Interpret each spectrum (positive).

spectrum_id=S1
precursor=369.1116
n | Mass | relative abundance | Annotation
1 | 71.991 | 403 | C2H2NS+
2 | 85.027 | 831 | 
3 | 117.057 | 976 | 
4 | 130.065 | 10000 | C9H8N+ indolylmethyl (quinolinium)
5 | 131.070 | 1110 | 
6 | 132.081 | 527 | C9H10N+
7 | 144.080 | 1017 | C10H10N+
8 | 145.087 | 434 | 
9 | 146.054 | 418 | 
10 | 156.066 | 914 | C7H10NO3+
11 | 160.075 | 480 | C10H10NO+
12 | 162.037 | 1461 | C9H8NS+
13 | 168.082 | 702 | 
14 | 170.061 | 888 | C11H8NO+
15 | 173.029 | 1895 | C10H7NS+•
16 | 174.037 | 4641 | C10H8NS+
17 | 175.040 | 676 | 
18 | 182.061 | 439 | 
19 | 188.016 | 408 | C10H6NOS+
20 | 188.073 | 398 | 
21 | 189.048 | 728 | C10H9N2S+
22 | 190.057 | 1270 | 
23 | 202.086 | 423 | C12H12NO2+
24 | 207.058 | 3799 | C10H11N2OS+
25 | 208.063 | 506 | 
26 | 228.064 | 423 | C13H10NO3+
27 | 230.082 | 707 | 
28 | 332.110 | 465 | 
END
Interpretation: Likely 3-Indolylmethyldesulfoglucosinolate, OCC1OC(SC(Cc2c[nH]c3ccccc23)=NO)C(O)C(O)C1O (C16H20N2O6S, [M+H]+). Retention time: 86 s.
Structure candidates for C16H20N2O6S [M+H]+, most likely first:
  3-Indolylmethyldesulfoglucosinolate, OCC1OC(SC(Cc2c[nH]c3ccccc23)=NO)C(O)C(O)C1O: 0.74
  none of these: 0.26

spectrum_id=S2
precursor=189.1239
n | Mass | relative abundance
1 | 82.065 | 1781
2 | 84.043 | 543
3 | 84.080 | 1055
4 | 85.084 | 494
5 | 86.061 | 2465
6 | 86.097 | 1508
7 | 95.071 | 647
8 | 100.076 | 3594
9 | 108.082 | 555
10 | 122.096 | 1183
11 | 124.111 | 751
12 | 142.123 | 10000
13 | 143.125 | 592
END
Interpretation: Likely formula C8H16N2O3 ([M+H]+, ion C8H17N2O3+). Retention time: 29 s.

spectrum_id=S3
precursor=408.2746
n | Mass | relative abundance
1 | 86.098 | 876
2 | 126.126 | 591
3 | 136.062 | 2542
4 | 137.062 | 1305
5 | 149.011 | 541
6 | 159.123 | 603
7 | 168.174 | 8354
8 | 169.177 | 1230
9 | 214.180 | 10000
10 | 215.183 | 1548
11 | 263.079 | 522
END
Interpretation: Small ions: 168.174 C11H22N+, 136.062 C5H6N5+. Ranked ion formulas (unconfirmed): C23H38NO5+ (45% of fragment height). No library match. Retention time: 307 s.

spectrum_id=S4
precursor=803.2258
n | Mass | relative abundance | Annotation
1 | 135.003 | 370 | 
2 | 145.048 | 310 | 
3 | 317.066 | 10000 | C16H13O7+
4 | 318.070 | 2595 | 
5 | 479.120 | 1609 | C22H23O12+
6 | 641.172 | 431 | C28H33O17+
7 | 644.015 | 740 | 
END
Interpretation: Tentatively Isorhamnetin 3-gentiobioside-7-glucoside, COc1cc(-c2oc3cc(OC4OC(CO)C(O)C(O)C4O)cc(O)c3c(=O)c2OC2OC(COC3OC(CO)C(O)C(O)C3O)C(O)C(O)C2O)ccc1O or a related isomer (C34H42O22, [M+H]+). Likely class: Flavonoids. Retention time: 193 s.
Structure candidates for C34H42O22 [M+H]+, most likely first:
  COc1cc(-c2oc3cc(OC4OC(COC5OC(CO)C(O)C(O)C5O)C(O)C(O)C4O)cc(O)c3c(=O)c2OC2OC(CO)C(O)C(O)C2O)ccc1O: 0.21
  Brassicoside, COc1cc(-c2oc3cc(OC4OC(CO)C(O)C(O)C4O)cc(O)c3c(=O)c2OC2OC(CO)C(O)C(O)C2OC2OC(CO)C(O)C(O)C2O)ccc1O: 0.05
  COc1cc(-c2oc3cc(OC4OC(CO)C(O)C(O)C4OC4OC(CO)C(O)C(O)C4O)cc(O)c3c(=O)c2OC2OC(CO)C(O)C(O)C2O)ccc1O (in silico): 0.05
  Isorhamnetin 3-gentiobioside-7-glucoside, COc1cc(-c2oc3cc(OC4OC(CO)C(O)C(O)C4O)cc(O)c3c(=O)c2OC2OC(COC3OC(CO)C(O)C(O)C3O)C(O)C(O)C2O)ccc1O: 0.04
  none of these: 0.65

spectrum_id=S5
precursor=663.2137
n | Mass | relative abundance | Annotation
1 | 145.027 | 670 | 
2 | 145.050 | 396 | 
3 | 177.054 | 10000 | C10H9O3+
4 | 178.059 | 1526 | 
5 | 180.087 | 384 | 
6 | 192.044 | 460 | 
7 | 195.068 | 645 | 
8 | 321.100 | 847 | 
9 | 322.100 | 472 | 
10 | 339.051 | 379 | 
11 | 339.107 | 599 | C16H19O8+
12 | 501.109 | 793 | C17H25O17+
13 | 540.003 | 489 | 
14 | 622.031 | 4692 | 
15 | 623.035 | 350 | 
END
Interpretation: Tentatively COc1cc(C=CC(=O)OCC2OC(OC3(CO)OC(CO)C(O)C3O)C(O)C(OC3OC(CO)C(O)C(O)C3O)C2O)ccc1O or a related isomer (C28H40O19, [M+H-H2O]+). Retention time: 225 s.

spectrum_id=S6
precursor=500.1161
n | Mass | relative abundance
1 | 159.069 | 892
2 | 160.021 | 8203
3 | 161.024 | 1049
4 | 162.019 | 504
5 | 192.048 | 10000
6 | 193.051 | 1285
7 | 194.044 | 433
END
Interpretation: No formula scored well. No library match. Retention time: 226 s.

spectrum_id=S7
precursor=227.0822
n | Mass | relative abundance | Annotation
1 | 91.054 | 2439 | C7H7+
2 | 117.033 | 475 | C8H5O+
3 | 118.042 | 1344 | 
4 | 119.049 | 4551 | C8H7O+
5 | 121.028 | 961 | C7H5O2+
6 | 132.020 | 1038 | 
7 | 134.035 | 527 | 
8 | 135.044 | 1217 | C8H7O2+ (C5H4N2 lost)
9 | 138.035 | 710 | 
10 | 146.036 | 619 | 
11 | 147.043 | 4861 | C9H7O2+ (C4H4N2 lost)
12 | 148.051 | 828 | 
13 | 149.023 | 3958 | 
14 | 150.028 | 583 | 
15 | 154.065 | 4888 | C11H8N+ (C2H3NO2 lost)
16 | 155.066 | 568 | 
17 | 164.046 | 1498 | 
18 | 175.037 | 2500 | 
19 | 177.019 | 609 | 
20 | 179.070 | 1411 | 
21 | 181.076 | 10000 | C12H9N2+ (CH2O2 lost)
22 | 182.075 | 609 | 
23 | 183.093 | 2250 | 
24 | 192.041 | 3262 | 
25 | 207.065 | 1549 | 
26 | 209.071 | 6230 | C13H9N2O+ (H2O lost)
27 | 210.075 | 1232 | 
28 | 227.079 | 2035 | precursor
END
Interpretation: Best ion formula, uncertain: C13H11N2O2+. Retention time: 201 s.

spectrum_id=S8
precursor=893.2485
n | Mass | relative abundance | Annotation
1 | 177.055 | 2937 | C10H9O3+
2 | 321.097 | 343 | 
3 | 339.108 | 549 | C16H19O8+
4 | 421.111 | 381 | 
5 | 505.130 | 445 | C22H26NaO12+
6 | 523.142 | 491 | C22H28NaO13+
7 | 699.191 | 10000 | 
8 | 700.191 | 3530 | 
9 | 701.197 | 1342 | 
10 | 893.249 | 1641 | precursor
END
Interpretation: Likely formula C42H46O20 ([M+Na]+, ion C42H46NaO20+). Likely class: Cinnamic acids and derivatives. Retention time: 285 s.

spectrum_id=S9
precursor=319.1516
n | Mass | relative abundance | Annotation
1 | 70.066 | 569 | C4H8N+
2 | 116.051 | 542 | 
3 | 130.097 | 668 | C5H12N3O+
4 | 132.043 | 737 | C8H6NO+
5 | 140.076 | 468 | 
6 | 144.044 | 10000 | C9H6NO+
7 | 145.049 | 916 | 
8 | 150.053 | 931 | 
9 | 158.092 | 831 | C6H12N3O2+
10 | 175.118 | 1268 | 
11 | 187.088 | 611 | 
12 | 231.077 | 1710 | C12H11N2O3+ (C2H8N4 lost)
13 | 233.139 | 505 | C12H17N4O+ (C2H2N2O2 lost)
14 | 259.121 | 2637 | 
15 | 277.130 | 5322 | C13H17N4O3+ (CH2N2 lost)
16 | 278.130 | 605 | 
17 | 284.114 | 1421 | C14H14N5O2+ (H2O + NH3 lost)
18 | 302.125 | 1921 | C14H16N5O3+ (NH3 lost)
19 | 319.152 | 637 | precursor
END
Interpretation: Best ion formula, uncertain: C14H19N6O3+. This scan alone may not settle the call. Retention time: 176 s.

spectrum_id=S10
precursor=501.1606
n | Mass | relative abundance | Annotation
1 | 127.039 | 305 | 
2 | 145.028 | 1714 | C9H5O2+
3 | 177.054 | 10000 | C10H9O3+
4 | 178.058 | 1161 | 
5 | 195.065 | 458 | C10H11O4+
END
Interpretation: Likely formula C22H30O14 ([M+H-H2O]+, ion C22H29O13+). Likely class: Cinnamic acids and derivatives. Retention time: 260 s.
Structure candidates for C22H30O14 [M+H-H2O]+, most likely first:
  Sibiricose A5, COc1cc(C=CC(=O)OC2C(O)C(CO)OC2(CO)OC2OC(CO)C(O)C(O)C2O)ccc1O: 0.08
  Arillatose B, COc1cc(C=CC(=O)OCC2OC(OC3(CO)OC(CO)C(O)C3O)C(O)C(O)C2O)ccc1O: 0.06
  none of these: 0.86

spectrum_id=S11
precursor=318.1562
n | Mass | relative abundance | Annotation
1 | 70.065 | 443 | C4H8N+
2 | 116.071 | 719 | C5H10NO2+
3 | 130.097 | 477 | C5H12N3O+
4 | 144.044 | 10000 | C9H6NO+
5 | 145.047 | 803 | 
6 | 158.093 | 1005 | C6H12N3O2+
7 | 175.119 | 2629 | C6H15N4O2+
8 | 231.078 | 760 | 
9 | 259.118 | 698 | C13H15N4O2+ (C2H5NO lost)
10 | 277.130 | 1691 | C13H17N4O3+ (C2H3N lost)
11 | 284.116 | 496 | 
12 | 302.121 | 392 | 
13 | 318.157 | 819 | precursor
END
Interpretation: [M+H]+ of C15H19N5O3; best candidate, uncertain: N-(1H-indolyl-3-carbonyl)-arginine (2), N=C(N)NCCCC(NC(=O)c1c[nH]c2ccccc12)C(=O)O. Retention time: 177 s.
Structure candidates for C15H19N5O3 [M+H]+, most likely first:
  N-(1H-indolyl-3-carbonyl)-arginine (2), N=C(N)NCCCC(NC(=O)c1c[nH]c2ccccc12)C(=O)O: 0.52
  none of these: 0.48

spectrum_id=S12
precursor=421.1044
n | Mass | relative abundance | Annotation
1 | 125.022 | 336 | 
2 | 130.064 | 491 | C9H8N+
3 | 131.005 | 342 | 
4 | 138.027 | 371 | 
5 | 157.049 | 333 | 
6 | 167.032 | 10000 | C6H8NaO4+
7 | 168.033 | 611 | 
8 | 179.060 | 441 | C12H7N2+
9 | 185.042 | 9272 | 
10 | 186.043 | 856 | 
11 | 201.034 | 573 | 
12 | 213.051 | 301 | 
13 | 217.013 | 8369 | 
14 | 218.018 | 836 | 
15 | 219.023 | 441 | 
16 | 228.032 | 1014 | 
17 | 229.040 | 1274 | 
18 | 235.026 | 684 | 
19 | 261.060 | 307 | 
20 | 373.075 | 547 | 
21 | 390.087 | 1318 | 
22 | 391.089 | 806 | 
END
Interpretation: Likely formula C17H22N2O7S ([M+Na]+, ion C17H22N2NaO7S+). Retention time: 211 s.
Structure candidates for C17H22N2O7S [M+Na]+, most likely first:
  COn1cc(CC(=NO)SC2OC(CO)C(O)C(O)C2O)c2ccccc21 (in silico): 0.20
  none of these: 0.80

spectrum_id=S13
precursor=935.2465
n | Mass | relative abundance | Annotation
1 | 127.037 | 468 | 
2 | 163.039 | 10000 | C9H7O3+
3 | 164.044 | 1361 | 
4 | 181.048 | 453 | 
5 | 218.081 | 373 | 
6 | 247.059 | 343 | 
7 | 287.056 | 4084 | 
8 | 288.057 | 675 | 
9 | 307.082 | 1700 | C15H15O7+
10 | 325.092 | 3738 | C15H17O8+
11 | 449.108 | 1995 | C21H21O11+
12 | 450.112 | 649 | 
END
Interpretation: Tentatively O=C(C=Cc1ccc(O)c(O)c1)OC1C(OC2C(Oc3c(-c4ccc(O)cc4)oc4cc(OC5OC(CO)C(O)C(O)C5O)cc(O)c4c3=O)OC(CO)C(O)C2O)OC(CO)C(O)C1O or a related isomer (C42H46O24, [M+H]+). Likely class: Flavonoids. Retention time: 199 s.
Structure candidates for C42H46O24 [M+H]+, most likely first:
  O=C(C=Cc1ccc(O)c(O)c1)OC1C(OC2C(Oc3c(-c4ccc(O)cc4)oc4cc(OC5OC(CO)C(O)C(O)C5O)cc(O)c4c3=O)OC(CO)C(O)C2O)OC(CO)C(O)C1O: 0.36
  O=C(C=Cc1ccc(O)c(O)c1)OC1C(O)C(CO)OC(OC2C(Oc3c(-c4ccc(O)cc4)oc4cc(OC5OC(CO)C(O)C(O)C5O)cc(O)c4c3=O)OC(CO)C(O)C2O)C1O: 0.06
  O=C(C=Cc1ccc(O)c(O)c1)OCC1OC(OC2C(Oc3c(-c4ccc(O)cc4)oc4cc(OC5OC(CO)C(O)C(O)C5O)cc(O)c4c3=O)OC(CO)C(O)C2O)C(O)C(O)C1O: 0.06
  O=C(C=Cc1ccc(O)c(O)c1)OCC1OC(Oc2c(-c3ccc(O)cc3)oc3cc(OC4OC(CO)C(O)C(O)C4O)cc(O)c3c2=O)C(OC2OC(CO)C(O)C(O)C2O)C(O)C1O: 0.06
  none of these: 0.46

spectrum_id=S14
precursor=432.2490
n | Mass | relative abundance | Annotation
1 | 93.046 | 342 | 
2 | 110.071 | 6353 | C5H8N3+
3 | 111.076 | 953 | 
4 | 112.089 | 468 | 
5 | 137.060 | 8677 | C8H9O2+
6 | 138.062 | 810 | 
7 | 141.126 | 429 | C9H17O+
8 | 156.076 | 5342 | C6H10N3O2+
9 | 161.016 | 381 | 
10 | 216.120 | 446 | 
11 | 257.098 | 502 | 
12 | 359.230 | 346 | 
13 | 386.243 | 5894 | C22H32N3O3+ (CH2O2 lost)
14 | 387.243 | 1248 | 
15 | 388.255 | 1057 | 
16 | 432.250 | 10000 | precursor
END
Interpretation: Likely formula C23H33N3O5 ([M+H]+, ion C23H34N3O5+). Retention time: 252 s.
Structure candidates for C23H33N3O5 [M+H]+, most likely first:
  COc1cc(CCCCCCCCCC(=O)NC(Cc2cnc[nH]2)C(=O)O)ccc1O (in silico): 0.06
  O=C(CCCCCCCCCCc1ccc(O)c(O)c1)NC(Cc1cnc[nH]1)C(=O)O (in silico): 0.03
  CCCCCC(CC(=O)CCc1ccc(O)c(OC)c1)n1cnc(CC(N)C(=O)O)c1 (in silico): 0.03
  none of these: 0.88

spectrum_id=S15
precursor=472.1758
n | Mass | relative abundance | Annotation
1 | 84.044 | 1666 | C4H6NO+
2 | 112.040 | 1404 | C5H6NO2+
3 | 129.066 | 464 | C5H9N2O2+
4 | 130.050 | 10000 | C5H8NO3+
5 | 131.052 | 875 | 
6 | 147.079 | 786 | 
7 | 149.013 | 619 | 
8 | 163.075 | 3569 | C10H11O2+
9 | 164.081 | 1232 | 
10 | 167.014 | 535 | 
11 | 175.031 | 476 | 
12 | 179.041 | 482 | 
13 | 197.064 | 6436 | C10H13O2S+
14 | 198.067 | 762 | 
15 | 223.078 | 3540 | C10H13N3OS+•
16 | 224.082 | 1559 | 
17 | 225.077 | 595 | 
18 | 240.104 | 1613 | 
19 | 251.076 | 1118 | C9H15O8+
20 | 306.115 | 726 | 
21 | 343.130 | 1553 | 
22 | 397.146 | 648 | 
23 | 472.172 | 601 | precursor
END
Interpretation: Tentatively CC(C)(C)c1cc(O)c(SCC(NC(=O)CCC(N)C(=O)O)C(=O)NCC(=O)O)cc1O or a related isomer (C20H29N3O8S, [M+H]+). Retention time: 253 s.
Structure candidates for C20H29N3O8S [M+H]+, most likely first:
  CC(C)(C)c1cc(O)c(SCC(NC(=O)CCC(N)C(=O)O)C(=O)NCC(=O)O)cc1O: 0.12
  none of these: 0.88

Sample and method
Source given for the study: food metagenome
MS platform: maXis
Sample metadata: extract: ethanol; material: food and beverage; method: C18 RP-UHPLC, Bruker maXis Impact Q-TOF, positive mode LC-MS/MS
Data set: Global Foodomics dataset 3500
